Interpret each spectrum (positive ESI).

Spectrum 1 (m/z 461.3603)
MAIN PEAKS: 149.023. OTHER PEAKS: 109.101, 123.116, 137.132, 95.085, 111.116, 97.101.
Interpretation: Low-mass fragments fit 137.132 C10H17+, 123.116 C9H15+, 109.101 C8H13+. No confident formula. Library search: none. Retention time: 54.6 min.

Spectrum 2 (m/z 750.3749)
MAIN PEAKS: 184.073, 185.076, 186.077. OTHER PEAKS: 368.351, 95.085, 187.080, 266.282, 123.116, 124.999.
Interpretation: Low-mass fragments fit 123.116 C9H15+, 95.085 C7H11+. No confident formula. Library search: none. Retention time: 54.8 min.

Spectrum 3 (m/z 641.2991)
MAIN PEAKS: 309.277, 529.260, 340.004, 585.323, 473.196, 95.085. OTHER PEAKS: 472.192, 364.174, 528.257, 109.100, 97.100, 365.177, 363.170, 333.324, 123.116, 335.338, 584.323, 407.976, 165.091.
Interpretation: Low-mass fragments fit 123.116 C9H15+, 109.100 C8H13+, 97.100 C7H13+, 95.085 C7H11+. No confident formula. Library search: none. Retention time: 54.9 min.

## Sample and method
Organism: Homo sapiens
Instrument: LTQ Orbitrap Velos
Sample: material: primary human microvascular endothelial cells; extract: MPLEx chloroform phase (lipids); time: 48 h; treatment: icMERS-CoV infection; method: lipidomics, positive mode, HSS T3 column, LTQ Orbitrap Velos
Project: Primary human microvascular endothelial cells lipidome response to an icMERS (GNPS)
